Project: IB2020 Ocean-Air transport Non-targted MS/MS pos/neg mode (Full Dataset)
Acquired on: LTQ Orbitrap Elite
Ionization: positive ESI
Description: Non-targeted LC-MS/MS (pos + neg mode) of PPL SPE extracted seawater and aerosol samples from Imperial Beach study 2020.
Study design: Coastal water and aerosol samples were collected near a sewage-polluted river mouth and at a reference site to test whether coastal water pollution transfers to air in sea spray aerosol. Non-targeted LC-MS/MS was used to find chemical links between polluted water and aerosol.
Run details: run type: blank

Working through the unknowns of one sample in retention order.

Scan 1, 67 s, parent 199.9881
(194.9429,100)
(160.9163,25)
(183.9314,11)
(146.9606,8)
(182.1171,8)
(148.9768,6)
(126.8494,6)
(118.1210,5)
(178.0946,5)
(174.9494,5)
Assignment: Likely inorganic or metal-containing ion. (p = 0.80)

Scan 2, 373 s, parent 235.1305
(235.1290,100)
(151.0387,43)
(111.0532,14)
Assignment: Tentative composition C12H20NaO3+. This scan alone may not settle the call.

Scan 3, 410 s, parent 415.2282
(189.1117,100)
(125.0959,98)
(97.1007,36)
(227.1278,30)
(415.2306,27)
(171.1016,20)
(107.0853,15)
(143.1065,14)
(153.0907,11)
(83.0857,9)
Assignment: Ranked ion formulas (unconfirmed): C16H35N2O10+ 0.11.

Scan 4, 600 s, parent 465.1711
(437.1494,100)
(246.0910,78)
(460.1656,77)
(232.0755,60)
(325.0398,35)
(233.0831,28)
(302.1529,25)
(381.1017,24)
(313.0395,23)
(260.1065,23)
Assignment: Likely metal adduct ion. (p = 0.57)

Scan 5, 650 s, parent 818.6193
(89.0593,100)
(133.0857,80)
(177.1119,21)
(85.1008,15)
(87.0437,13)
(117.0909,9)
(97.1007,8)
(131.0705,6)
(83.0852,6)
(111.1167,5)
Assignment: Ion C41H88NO14+, likely [M+NH4]+ of C41H84O14; structure open. (p = 0.83).
Peaks: 83.0852: C6H11+; 85.1008: C6H13+; 87.0437: C4H7O2+; 89.0593: C4H9O2+; 97.1007: C7H13+; 111.1167: C8H15+; 117.0909: C6H13O2+; 131.0705: C6H11O3+; 133.0857: C6H13O3+; 177.1119: C8H17O4+
Possible structures for C41H84O14 [M+NH4]+ (probability): CCCCCCCCCCCCCCCOCCOCCOCCOCCOCCOCCOCCOCCOCCOCCOCCOCCOCCO, p=50%; something else, p=50%

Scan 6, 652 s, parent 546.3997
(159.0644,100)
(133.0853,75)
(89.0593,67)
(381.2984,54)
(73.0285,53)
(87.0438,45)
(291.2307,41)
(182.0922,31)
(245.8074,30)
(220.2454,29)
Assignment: Ranked ion formulas (unconfirmed): C29H56NO8+ 0.46.

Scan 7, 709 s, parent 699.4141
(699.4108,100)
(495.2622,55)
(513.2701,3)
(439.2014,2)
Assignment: No annotation.

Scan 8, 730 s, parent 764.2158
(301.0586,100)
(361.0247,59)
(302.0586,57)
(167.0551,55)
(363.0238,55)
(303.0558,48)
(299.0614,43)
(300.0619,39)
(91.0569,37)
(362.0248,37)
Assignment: Unassigned.

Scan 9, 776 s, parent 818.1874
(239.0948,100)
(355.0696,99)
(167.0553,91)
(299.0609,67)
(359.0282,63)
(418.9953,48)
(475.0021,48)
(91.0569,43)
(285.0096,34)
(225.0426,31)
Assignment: Likely siloxane background ion. (p = 0.95)

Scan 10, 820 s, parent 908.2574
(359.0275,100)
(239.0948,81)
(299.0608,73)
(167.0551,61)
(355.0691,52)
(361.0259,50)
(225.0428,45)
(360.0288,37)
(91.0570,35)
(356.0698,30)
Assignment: Likely siloxane background ion. (p = 0.95)
